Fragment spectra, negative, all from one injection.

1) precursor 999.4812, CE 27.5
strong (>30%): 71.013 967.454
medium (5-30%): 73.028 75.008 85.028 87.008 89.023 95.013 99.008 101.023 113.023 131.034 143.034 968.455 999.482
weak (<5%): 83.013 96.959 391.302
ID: Best ion formula, uncertain: C55H67N8O8S-.
Peak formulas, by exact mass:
113.023 = C3H3N3O2-•
967.454 = C54H63N8O7S- (loss of CH4O)
999.482 = precursor

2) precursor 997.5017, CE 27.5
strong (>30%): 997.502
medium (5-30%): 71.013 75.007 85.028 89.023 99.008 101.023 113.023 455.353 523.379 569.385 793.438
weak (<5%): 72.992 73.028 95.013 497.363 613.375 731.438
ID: Ion C50H77O20-, likely [M-H]- of C50H78O20; structure open.

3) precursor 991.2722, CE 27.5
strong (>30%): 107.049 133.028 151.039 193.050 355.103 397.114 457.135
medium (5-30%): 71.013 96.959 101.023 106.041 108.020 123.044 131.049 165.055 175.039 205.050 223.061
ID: Fragments with one fitting formula: 108.020 C4H2N3O-, 106.041 C5H4N3-. Formula: undetermined. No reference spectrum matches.

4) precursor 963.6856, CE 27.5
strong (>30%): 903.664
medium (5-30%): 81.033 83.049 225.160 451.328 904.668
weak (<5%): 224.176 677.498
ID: Best ion formula, uncertain: C50H91N8O10-.

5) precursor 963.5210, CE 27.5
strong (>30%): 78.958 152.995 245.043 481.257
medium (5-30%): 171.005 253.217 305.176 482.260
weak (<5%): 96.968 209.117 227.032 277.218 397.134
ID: Best ion formula, uncertain: C44H85O18P2-.
Peak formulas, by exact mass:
245.043 = C6H14O8P-
277.218 = C18H29O2-
305.176 = C18H25O4-
481.257 = C22H42O9P-

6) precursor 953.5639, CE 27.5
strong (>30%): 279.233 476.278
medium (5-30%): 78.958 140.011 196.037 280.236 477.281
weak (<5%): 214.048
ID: Best ion formula, uncertain: C46H87N2O14P2-.
Peak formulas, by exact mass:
196.037 = C9H8O5-•
279.233 = C18H31O2-

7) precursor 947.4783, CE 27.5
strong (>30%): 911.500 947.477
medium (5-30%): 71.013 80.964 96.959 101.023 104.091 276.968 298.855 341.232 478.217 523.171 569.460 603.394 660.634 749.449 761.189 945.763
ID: Best ion formula, uncertain: C47H76ClO17-.

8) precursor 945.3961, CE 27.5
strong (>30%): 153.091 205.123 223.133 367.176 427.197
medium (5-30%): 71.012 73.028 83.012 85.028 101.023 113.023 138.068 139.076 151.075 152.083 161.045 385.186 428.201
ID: Fragments with one fitting formula: 152.083 C7H10N3O-, 138.068 C6H8N3O-. Formula: undetermined. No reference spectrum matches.

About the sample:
Species named by the depositors: Taraxacum mongolicum
Acquired on: Q Exactive
Dataset: Reference metabolome of Taraxacum mongolicum, several tissues, redundant spectra removed
